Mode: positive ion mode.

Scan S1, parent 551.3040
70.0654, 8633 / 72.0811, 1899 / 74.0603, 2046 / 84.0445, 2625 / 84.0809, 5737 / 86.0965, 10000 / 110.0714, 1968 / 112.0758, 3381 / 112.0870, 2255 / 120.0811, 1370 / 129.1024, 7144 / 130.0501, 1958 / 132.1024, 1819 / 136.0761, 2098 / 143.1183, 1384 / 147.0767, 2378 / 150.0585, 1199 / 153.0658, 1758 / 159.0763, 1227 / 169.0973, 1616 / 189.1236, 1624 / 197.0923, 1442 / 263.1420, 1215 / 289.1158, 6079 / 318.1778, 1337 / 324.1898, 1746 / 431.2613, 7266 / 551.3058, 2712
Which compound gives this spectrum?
By mass alone: 169.0973 C8H13N2O2+, 159.0763 C6H11N2O3+, 153.0658 C7H9N2O2+, 147.0767 C5H11N2O3+, 143.1183 C7H15N2O+, 136.0761 C8H10NO+, 132.1024 C6H14NO2+, 130.0501 C5H8NO3+, 129.1024 C6H13N2O+, 120.0811 C8H10N+, 112.0870 C5H10N3+, 112.0758 C6H10NO+, 110.0714 C5H8N3+, 86.0965 C5H12N+, 84.0809 C5H10N+, 84.0445 C4H6NO+, 74.0603 C3H8NO+, 72.0811 C4H10N+, 70.0654 C4H8N+. Commonly read as 136.0761 (tyrosine immonium), 110.0714 (histidine immonium), 86.0965 (leucine or isoleucine immonium), though other structures fit. Ranked ion formulas (unconfirmed): C22H43N6O10+ 0.19. Elutes at 57 s.

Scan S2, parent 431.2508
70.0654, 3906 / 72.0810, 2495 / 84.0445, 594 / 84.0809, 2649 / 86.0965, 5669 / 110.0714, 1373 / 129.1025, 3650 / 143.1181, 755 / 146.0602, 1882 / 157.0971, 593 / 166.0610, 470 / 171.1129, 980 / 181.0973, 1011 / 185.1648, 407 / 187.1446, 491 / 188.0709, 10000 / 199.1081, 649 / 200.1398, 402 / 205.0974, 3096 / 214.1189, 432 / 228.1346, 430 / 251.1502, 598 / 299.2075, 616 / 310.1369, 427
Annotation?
By mass alone: 171.1129 C8H15N2O2+, 157.0971 C7H13N2O2+, 143.1181 C7H15N2O+, 129.1025 C6H13N2O+, 110.0714 C5H8N3+, 86.0965 C5H12N+, 84.0809 C5H10N+, 84.0445 C4H6NO+, 72.0810 C4H10N+, 70.0654 C4H8N+. Commonly read as 86.0965 (leucine or isoleucine immonium), 84.0809 (lysine or pipecolate immonium), 70.0654 (proline immonium), though other structures fit. Elutes at 57 s.

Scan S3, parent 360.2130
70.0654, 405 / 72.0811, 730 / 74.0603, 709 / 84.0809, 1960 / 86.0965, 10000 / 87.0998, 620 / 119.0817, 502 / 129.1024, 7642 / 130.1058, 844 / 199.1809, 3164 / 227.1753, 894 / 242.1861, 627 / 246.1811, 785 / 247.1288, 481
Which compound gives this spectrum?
Likely formula C16H29N3O6 ([M+H]+, ion C16H30N3O6+). Elutes at 58 s.
Peaks:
  70.0654 C4H8N+
  72.0811 C4H10N+
  74.0603 C3H8NO+
  84.0809 C5H10N+
  86.0965 C5H12N+
  119.0817 C4H11N2O2+
  129.1024 C6H13N2O+
  199.1809 C11H23N2O+
  227.1753 C12H23N2O2+
  242.1861 C12H24N3O2+
  246.1811 C11H24N3O3+
  247.1288 C10H19N2O5+
Candidates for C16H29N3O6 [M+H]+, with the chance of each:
  Ile-Ile-Asp, CCC(C)C(N)C(=O)NC(C(=O)NC(CC(=O)O)C(=O)O)C(C)CC (11%)
  Ile-Leu-Asp, CCC(C)C(N)C(=O)NC(CC(C)C)C(=O)NC(CC(=O)O)C(=O)O (9%)
  Leu-Ile-Asp, CCC(C)C(NC(=O)C(N)CC(C)C)C(=O)NC(CC(=O)O)C(=O)O (8%)
  Leu-Leu-Asp, CC(C)CC(N)C(=O)NC(CC(C)C)C(=O)NC(CC(=O)O)C(=O)O (6%)
  something else (66%)

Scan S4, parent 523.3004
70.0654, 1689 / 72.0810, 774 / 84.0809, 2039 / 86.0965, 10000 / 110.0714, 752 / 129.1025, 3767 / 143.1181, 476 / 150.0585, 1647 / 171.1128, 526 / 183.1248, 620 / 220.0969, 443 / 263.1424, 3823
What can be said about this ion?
By mass alone: 171.1128 C8H15N2O2+, 129.1025 C6H13N2O+, 110.0714 C5H8N3+, 86.0965 C5H12N+, 84.0809 C5H10N+, 72.0810 C4H10N+, 70.0654 C4H8N+. Commonly read as 86.0965 (leucine or isoleucine immonium), 84.0809 (lysine or pipecolate immonium), 70.0654 (proline immonium), though other structures fit. Elutes at 58 s.

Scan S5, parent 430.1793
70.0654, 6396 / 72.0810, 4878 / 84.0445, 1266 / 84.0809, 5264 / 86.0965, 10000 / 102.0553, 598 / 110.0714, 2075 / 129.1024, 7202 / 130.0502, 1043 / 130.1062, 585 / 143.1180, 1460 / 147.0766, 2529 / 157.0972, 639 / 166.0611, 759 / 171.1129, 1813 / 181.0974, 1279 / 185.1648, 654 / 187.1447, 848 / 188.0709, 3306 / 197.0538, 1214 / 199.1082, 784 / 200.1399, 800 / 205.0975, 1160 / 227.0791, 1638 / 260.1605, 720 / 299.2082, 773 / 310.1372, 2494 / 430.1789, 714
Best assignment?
Ranked ion formulas (unconfirmed): C22H28N3O4S+ 0.75. If right, neutral C22H27N3O4S, [M+H]+. Assuming C22H28N3O4S+: main product ions: 310.1372 C18H20N3S+, 260.1605 C11H22N3O4+, 205.0975 C11H13N2O2+, 200.1399 C9H18N3O2+, 199.1082 C9H15N2O3+, 188.0709 C11H10NO2+, 187.1447 C9H19N2O2+, 185.1648 C10H21N2O+, 181.0974 C9H13N2O2+, 171.1129 C8H15N2O2+, 166.0611 C7H8N3O2+, 157.0972 C7H13N2O2+, 147.0766 C5H11N2O3+, 143.1180 C7H15N2O+, 130.0502 C5H8NO3+, 129.1024 C6H13N2O+, 110.0714 C5H8N3+, 102.0553 C4H8NO2+, 86.0965 C5H12N+, 84.0809 C5H10N+, 84.0445 C4H6NO+, 72.0810 C4H10N+, 70.0654 C4H8N+. Elutes at 58 s.

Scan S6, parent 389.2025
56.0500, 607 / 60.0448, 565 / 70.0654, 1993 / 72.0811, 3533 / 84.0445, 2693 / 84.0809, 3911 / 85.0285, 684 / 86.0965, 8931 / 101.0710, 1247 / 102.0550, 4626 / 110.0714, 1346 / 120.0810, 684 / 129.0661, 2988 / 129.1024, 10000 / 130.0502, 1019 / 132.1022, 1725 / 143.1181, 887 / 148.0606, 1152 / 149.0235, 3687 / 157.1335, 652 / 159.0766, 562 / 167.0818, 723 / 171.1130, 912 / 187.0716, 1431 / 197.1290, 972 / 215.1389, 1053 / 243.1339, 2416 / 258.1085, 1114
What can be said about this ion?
Likely formula C16H28N4O7 ([M+H]+, ion C16H29N4O7+). This scan alone may not settle the call. Elutes at 61 s.
Peaks:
  56.0500 C3H6N+
  60.0448 C2H6NO+
  70.0654 C4H8N+
  72.0811 C4H10N+
  84.0445 C4H6NO+
  84.0809 C5H10N+
  85.0285 C4H5O2+
  86.0965 C5H12N+
  101.0710 C4H9N2O+
  102.0550 C4H8NO2+
  110.0714 C5H8N3+
  120.0810 C8H10N+
  129.0661 C5H9N2O2+
  129.1024 C6H13N2O+
  130.0502 C5H8NO3+
  132.1022 C6H14NO2+
  143.1181 C7H15N2O+
  148.0606 C5H10NO4+
  149.0235 C8H5O3+
  157.1335 C8H17N2O+
  159.0766 C6H11N2O3+
  167.0818 C8H11N2O2+
  171.1130 C8H15N2O2+
  187.0716 C7H11N2O4+
  197.1290 C10H17N2O2+
  215.1389 C10H19N2O3+
  243.1339 C11H19N2O4+
  258.1085 C10H16N3O5+
Candidates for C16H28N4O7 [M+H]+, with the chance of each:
  Gln-Glu-Ile, CCC(C)C(NC(=O)C(CCC(=O)O)NC(=O)C(N)CCC(N)=O)C(=O)O (7%)
  Gln-Glu-Leu, CC(C)CC(NC(=O)C(CCC(=O)O)NC(=O)C(N)CCC(N)=O)C(=O)O (6%)
  Glu-Gln-Leu, CC(C)CC(NC(=O)C(CCC(N)=O)NC(=O)C(N)CCC(=O)O)C(=O)O (3%)
  something else (84%)

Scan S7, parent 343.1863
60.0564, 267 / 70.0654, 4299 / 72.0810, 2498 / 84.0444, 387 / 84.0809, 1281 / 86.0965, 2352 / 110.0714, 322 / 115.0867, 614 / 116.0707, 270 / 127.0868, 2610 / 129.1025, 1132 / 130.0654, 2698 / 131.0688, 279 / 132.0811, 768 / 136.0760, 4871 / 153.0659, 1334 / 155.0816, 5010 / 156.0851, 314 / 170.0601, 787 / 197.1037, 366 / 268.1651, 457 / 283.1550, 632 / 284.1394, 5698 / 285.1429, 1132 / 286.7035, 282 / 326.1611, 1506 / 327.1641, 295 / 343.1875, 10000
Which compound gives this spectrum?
Best ion formula, uncertain: C17H23N6O2+. Elutes at 61 s.
Peaks:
  70.0654 C4H8N+
  72.0810 C4H10N+
  84.0444 C4H6NO+
  84.0809 C5H10N+
  86.0965 C5H12N+
  110.0714 C5H8N3+
  115.0867 C5H11N2O+
  116.0707 C5H10NO2+
  127.0868 C6H11N2O+
  129.1025 C6H13N2O+
  130.0654 C9H8N+
  132.0811 C9H10N+
  136.0760 C8H10NO+
  153.0659 C7H9N2O2+
  155.0816 C7H11N2O2+
  170.0601 C11H8NO+
  197.1037 C8H13N4O2+
  283.1550 C16H19N4O+ (loss of CH4N2O)
  284.1394 C16H18N3O2+ (loss of CH5N3)
  326.1611 C17H20N5O2+ (loss of NH3)
  343.1875 C17H23N6O2+ (precursor)
Candidates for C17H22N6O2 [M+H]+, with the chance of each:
  NC(N)=NCCCC1NC(=O)C(Cc2c[nH]c3ccccc23)NC1=O (35%)
  something else (65%)

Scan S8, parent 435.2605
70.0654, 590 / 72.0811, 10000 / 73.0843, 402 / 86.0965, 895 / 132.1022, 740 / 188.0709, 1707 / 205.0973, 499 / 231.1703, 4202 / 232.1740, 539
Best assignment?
By mass alone: 132.1022 C6H14NO2+, 86.0965 C5H12N+, 72.0811 C4H10N+, 70.0654 C4H8N+. Ranked ion formulas (unconfirmed): C22H35N4O5+ 0.32. Elutes at 62 s.

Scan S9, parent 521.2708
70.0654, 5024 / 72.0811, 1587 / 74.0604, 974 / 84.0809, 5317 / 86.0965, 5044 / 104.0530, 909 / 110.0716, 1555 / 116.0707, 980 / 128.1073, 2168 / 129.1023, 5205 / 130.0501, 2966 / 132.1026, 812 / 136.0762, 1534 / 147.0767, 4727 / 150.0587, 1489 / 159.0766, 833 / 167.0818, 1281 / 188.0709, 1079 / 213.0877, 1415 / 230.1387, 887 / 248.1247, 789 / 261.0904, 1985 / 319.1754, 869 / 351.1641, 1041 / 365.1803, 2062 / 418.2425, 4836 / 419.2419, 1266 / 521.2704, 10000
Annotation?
By mass alone: 167.0818 C8H11N2O2+, 159.0766 C6H11N2O3+, 147.0767 C5H11N2O3+, 136.0762 C8H10NO+, 132.1026 C6H14NO2+, 130.0501 C5H8NO3+, 129.1023 C6H13N2O+, 128.1073 C7H14NO+, 116.0707 C5H10NO2+, 110.0716 C5H8N3+, 86.0965 C5H12N+, 84.0809 C5H10N+, 74.0604 C3H8NO+, 72.0811 C4H10N+, 70.0654 C4H8N+. Commonly read as 136.0762 (tyrosine immonium), 110.0716 (histidine immonium), 86.0965 (leucine or isoleucine immonium), though other structures fit. Elutes at 65 s.

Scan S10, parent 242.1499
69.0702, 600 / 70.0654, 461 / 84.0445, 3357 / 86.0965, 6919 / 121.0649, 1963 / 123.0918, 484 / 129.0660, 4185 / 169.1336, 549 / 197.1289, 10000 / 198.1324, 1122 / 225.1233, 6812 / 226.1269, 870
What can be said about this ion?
[M+H]+ of C11H19N3O3; a weak lead is CC(C)CC1NC(=O)C(CCC(N)=O)NC1=O or something close to it. Class: Carboxylic acids and derivatives. Elutes at 65 s.
Peaks:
  69.0702 C5H9+
  70.0654 C4H8N+
  84.0445 C4H6NO+
  86.0965 C5H12N+
  121.0649 C8H9O+
  123.0918 C7H11N2+
  129.0660 C5H9N2O2+
  169.1336 C9H17N2O+ (loss of C2H3NO2)
  197.1289 C10H17N2O2+ (loss of CH3NO)
  225.1233 C11H17N2O3+ (loss of NH3)
Candidates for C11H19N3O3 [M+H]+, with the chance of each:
  CC(C)CC1NC(=O)C(CCC(N)=O)NC1=O (63%)
  3-(5-butan-2-yl-3,6-dioxopiperazin-2-yl)propanamide, CCC(C)C1NC(=O)C(CCC(N)=O)NC1=O (in silico) (3%)
  something else (34%)

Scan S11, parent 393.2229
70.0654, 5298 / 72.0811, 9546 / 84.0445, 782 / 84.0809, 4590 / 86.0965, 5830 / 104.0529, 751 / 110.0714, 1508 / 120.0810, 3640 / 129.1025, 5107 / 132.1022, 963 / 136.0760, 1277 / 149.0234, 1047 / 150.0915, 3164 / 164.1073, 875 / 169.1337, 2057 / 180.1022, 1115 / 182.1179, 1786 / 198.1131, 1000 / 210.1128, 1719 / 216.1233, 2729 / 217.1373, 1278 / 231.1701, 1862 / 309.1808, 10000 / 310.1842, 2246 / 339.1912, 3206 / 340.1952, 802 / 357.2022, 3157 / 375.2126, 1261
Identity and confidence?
Likely formula C17H32N2O8 ([M+H]+, ion C17H33N2O8+). Class: Carboxylic acids and derivatives. Elutes at 66 s.
Peaks:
  70.0654 C4H8N+
  72.0811 C4H10N+
  84.0445 C4H6NO+
  84.0809 C5H10N+
  86.0965 C5H12N+
  120.0810 C8H10N+
  129.1025 C6H13N2O+
  132.1022 C6H14NO2+
  136.0760 C8H10NO+
  149.0234 C8H5O3+
  150.0915 C9H12NO+
  164.1073 C10H14NO+
  169.1337 C9H17N2O+
  180.1022 C10H14NO2+
  182.1179 C10H16NO2+
  198.1131 C10H16NO3+
  210.1128 C11H16NO3+
  216.1233 C10H18NO4+
  231.1701 C11H23N2O3+
  309.1808 C16H25N2O4+ (loss of CH8O4)
  339.1912 C17H27N2O5+ (loss of 3 H2O)
  357.2022 C17H29N2O6+ (loss of 2 H2O)
  375.2126 C17H31N2O7+ (loss of H2O)

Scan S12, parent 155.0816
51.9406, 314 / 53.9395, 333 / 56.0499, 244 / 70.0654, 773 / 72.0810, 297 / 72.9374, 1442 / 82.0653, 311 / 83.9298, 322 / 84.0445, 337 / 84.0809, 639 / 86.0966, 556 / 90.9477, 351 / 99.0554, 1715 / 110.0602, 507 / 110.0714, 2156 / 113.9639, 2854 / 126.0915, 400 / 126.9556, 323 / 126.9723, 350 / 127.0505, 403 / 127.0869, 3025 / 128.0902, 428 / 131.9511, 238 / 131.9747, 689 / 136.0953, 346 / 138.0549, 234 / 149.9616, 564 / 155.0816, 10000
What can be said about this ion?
Best ion formula, uncertain: C7H11N2O2+. Elutes at 66 s.

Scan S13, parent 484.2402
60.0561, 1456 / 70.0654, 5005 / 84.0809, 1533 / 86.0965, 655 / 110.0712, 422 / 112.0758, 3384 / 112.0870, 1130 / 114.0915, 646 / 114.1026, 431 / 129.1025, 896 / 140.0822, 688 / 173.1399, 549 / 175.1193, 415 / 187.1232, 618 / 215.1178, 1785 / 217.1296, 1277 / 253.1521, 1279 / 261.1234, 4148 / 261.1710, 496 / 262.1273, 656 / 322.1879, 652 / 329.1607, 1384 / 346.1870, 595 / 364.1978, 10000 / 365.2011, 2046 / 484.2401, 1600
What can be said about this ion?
Best ion formula, uncertain: C21H34N5O8+. Elutes at 66 s.
Peaks:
  70.0654 C4H8N+
  84.0809 C5H10N+
  86.0965 C5H12N+
  110.0712 C5H8N3+
  112.0758 C6H10NO+
  112.0870 C5H10N3+
  114.0915 C6H12NO+
  114.1026 C5H12N3+
  129.1025 C6H13N2O+
  140.0822 C6H10N3O+
  173.1399 C7H17N4O+
  175.1193 C6H15N4O2+
  187.1232 C12H15N2+
  215.1178 C13H15N2O+
  217.1296 C8H17N4O3+
  261.1234 C14H17N2O3+
  322.1879 C15H24N5O3+
  329.1607 C16H25O7+
  484.2401 C21H34N5O8+ (precursor)

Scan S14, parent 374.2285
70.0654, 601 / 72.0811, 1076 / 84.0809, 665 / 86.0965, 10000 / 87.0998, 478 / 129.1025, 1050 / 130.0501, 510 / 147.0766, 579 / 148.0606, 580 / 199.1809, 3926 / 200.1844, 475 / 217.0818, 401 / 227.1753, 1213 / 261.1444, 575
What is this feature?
[M+H]+ of C17H31N3O6; a weak lead is Ile-Ile-Glu, CCC(C)C(N)C(=O)NC(C(=O)NC(CCC(=O)O)C(=O)O)C(C)CC or something close to it. Elutes at 67 s.
Peaks:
  70.0654 C4H8N+
  72.0811 C4H10N+
  84.0809 C5H10N+
  86.0965 C5H12N+
  129.1025 C6H13N2O+
  130.0501 C5H8NO3+
  147.0766 C5H11N2O3+
  148.0606 C5H10NO4+
  199.1809 C11H23N2O+
  217.0818 C8H13N2O5+
  227.1753 C12H23N2O2+
  261.1444 C11H21N2O5+
Candidates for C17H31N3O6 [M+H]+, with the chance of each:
  Ile-Ile-Glu, CCC(C)C(N)C(=O)NC(C(=O)NC(CCC(=O)O)C(=O)O)C(C)CC (16%)
  Leu-Leu-Glu, CC(C)CC(N)C(=O)NC(CC(C)C)C(=O)NC(CCC(=O)O)C(=O)O (10%)
  Ile-Leu-Glu, CCC(C)C(N)C(=O)NC(CC(C)C)C(=O)NC(CCC(=O)O)C(=O)O (7%)
  Leu-Ile-Glu, CCC(C)C(NC(=O)C(N)CC(C)C)C(=O)NC(CCC(=O)O)C(=O)O (5%)
  something else (62%)

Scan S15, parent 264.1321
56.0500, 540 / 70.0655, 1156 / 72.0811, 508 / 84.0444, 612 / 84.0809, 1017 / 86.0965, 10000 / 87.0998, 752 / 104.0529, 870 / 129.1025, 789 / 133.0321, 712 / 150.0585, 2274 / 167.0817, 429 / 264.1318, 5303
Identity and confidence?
Likely formula C11H19N3O3 ([M+Na]+, ion C11H19N3NaO3+). Class: Carboxylic acids and derivatives. Another ion of the same compound would help confirm this. Elutes at 68 s.
Peaks:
  56.0500 C3H6N+
  70.0655 C4H8N+
  72.0811 C4H10N+
  84.0444 C4H6NO+
  84.0809 C5H10N+
  86.0965 C5H12N+
  129.1025 C6H13N2O+
  167.0817 C8H11N2O2+ (loss of C3H8NNaO)
  264.1318 C11H19N3NaO3+ (precursor)

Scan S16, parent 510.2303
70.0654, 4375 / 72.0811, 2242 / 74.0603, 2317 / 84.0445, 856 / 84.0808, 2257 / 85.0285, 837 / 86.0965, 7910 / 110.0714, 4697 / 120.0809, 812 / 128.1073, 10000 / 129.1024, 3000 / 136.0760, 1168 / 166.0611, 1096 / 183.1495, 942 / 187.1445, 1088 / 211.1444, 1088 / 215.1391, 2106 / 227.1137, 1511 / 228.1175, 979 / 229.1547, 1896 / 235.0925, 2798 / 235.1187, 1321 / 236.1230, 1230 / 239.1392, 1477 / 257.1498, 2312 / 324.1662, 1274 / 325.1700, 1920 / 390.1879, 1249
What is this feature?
By mass alone: 136.0760 C8H10NO+, 129.1024 C6H13N2O+, 128.1073 C7H14NO+, 120.0809 C8H10N+, 110.0714 C5H8N3+, 86.0965 C5H12N+, 85.0285 C4H5O2+, 84.0808 C5H10N+, 84.0445 C4H6NO+, 74.0603 C3H8NO+, 72.0811 C4H10N+, 70.0654 C4H8N+. Commonly read as 110.0714 (histidine immonium), 86.0965 (leucine or isoleucine immonium), 84.0808 (lysine or pipecolate immonium), though other structures fit. Elutes at 68 s.

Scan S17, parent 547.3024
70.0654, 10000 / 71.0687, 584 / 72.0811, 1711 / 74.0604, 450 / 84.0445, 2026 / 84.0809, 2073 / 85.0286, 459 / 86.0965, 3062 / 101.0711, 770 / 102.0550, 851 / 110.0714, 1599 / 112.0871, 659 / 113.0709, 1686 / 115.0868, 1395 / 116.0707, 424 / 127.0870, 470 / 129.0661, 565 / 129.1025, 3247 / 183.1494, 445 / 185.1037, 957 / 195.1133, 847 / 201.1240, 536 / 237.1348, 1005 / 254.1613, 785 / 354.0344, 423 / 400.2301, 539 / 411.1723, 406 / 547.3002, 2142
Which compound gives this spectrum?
By mass alone: 129.1025 C6H13N2O+, 129.0661 C5H9N2O2+, 115.0868 C5H11N2O+, 113.0709 C5H9N2O+, 112.0871 C5H10N3+, 110.0714 C5H8N3+, 102.0550 C4H8NO2+, 101.0711 C4H9N2O+, 86.0965 C5H12N+, 84.0809 C5H10N+, 84.0445 C4H6NO+, 72.0811 C4H10N+, 70.0654 C4H8N+. Commonly read as 110.0714 (histidine immonium), 86.0965 (leucine or isoleucine immonium), 84.0809 (lysine or pipecolate immonium), though other structures fit. Ranked ion formulas (unconfirmed): C30H39N6O4+ 0.09. Elutes at 68 s.

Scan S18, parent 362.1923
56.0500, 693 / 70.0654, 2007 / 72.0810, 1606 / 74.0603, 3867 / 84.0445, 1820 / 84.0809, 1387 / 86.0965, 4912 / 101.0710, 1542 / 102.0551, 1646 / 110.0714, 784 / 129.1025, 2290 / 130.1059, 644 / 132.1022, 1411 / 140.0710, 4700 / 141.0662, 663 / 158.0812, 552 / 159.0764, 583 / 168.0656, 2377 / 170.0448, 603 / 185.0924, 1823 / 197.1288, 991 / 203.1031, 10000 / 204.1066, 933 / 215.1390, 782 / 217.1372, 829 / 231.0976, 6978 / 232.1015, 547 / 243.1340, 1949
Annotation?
[M+H]+ of C15H27N3O7; a weak lead is Thr-Glu-Ile, CCC(C)C(NC(=O)C(CCC(=O)O)NC(=O)C(N)C(C)O)C(=O)O or something close to it. Class: Polypeptides. Elutes at 69 s.
Peaks:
  56.0500 C3H6N+
  70.0654 C4H8N+
  72.0810 C4H10N+
  74.0603 C3H8NO+
  84.0445 C4H6NO+
  84.0809 C5H10N+
  86.0965 C5H12N+
  101.0710 C4H9N2O+
  102.0551 C4H8NO2+
  110.0714 C5H8N3+
  129.1025 C6H13N2O+
  132.1022 C6H14NO2+
  140.0710 C7H10NO2+
  141.0662 C6H9N2O2+
  158.0812 C7H12NO3+
  159.0764 C6H11N2O3+
  168.0656 C8H10NO3+
  170.0448 C7H8NO4+
  185.0924 C8H13N2O3+
  197.1288 C10H17N2O2+
  203.1031 C8H15N2O4+
  215.1390 C10H19N2O3+
  231.0976 C9H15N2O5+
  243.1340 C11H19N2O4+
Candidates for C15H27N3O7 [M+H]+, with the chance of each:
  Thr-Glu-Leu, CC(C)CC(NC(=O)C(CCC(=O)O)NC(=O)C(N)C(C)O)C(=O)O (25%)
  Thr-Glu-Ile, CCC(C)C(NC(=O)C(CCC(=O)O)NC(=O)C(N)C(C)O)C(=O)O (9%)
  something else (66%)

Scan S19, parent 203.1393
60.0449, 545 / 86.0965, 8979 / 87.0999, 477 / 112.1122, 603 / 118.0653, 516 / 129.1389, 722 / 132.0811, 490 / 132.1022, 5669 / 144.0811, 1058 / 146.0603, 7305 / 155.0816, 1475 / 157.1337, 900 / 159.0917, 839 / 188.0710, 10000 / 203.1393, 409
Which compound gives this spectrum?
Likely formula C9H18N2O3 ([M+H]+, ion C9H19N2O3+). Some main peaks are unassigned, so the spectrum may be mixed. Elutes at 69 s.

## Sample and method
Species: Clostridium scindens
Instrument: Q Exactive
Preparation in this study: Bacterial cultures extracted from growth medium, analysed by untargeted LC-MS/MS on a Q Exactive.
Material: bacterial culture
Time: 72 h
Treatment: bile acids added
Strain: G000154505 | Clostridium scindens ATCC 35704
Title: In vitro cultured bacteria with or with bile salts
Tags: Bile acids, Mono-culture
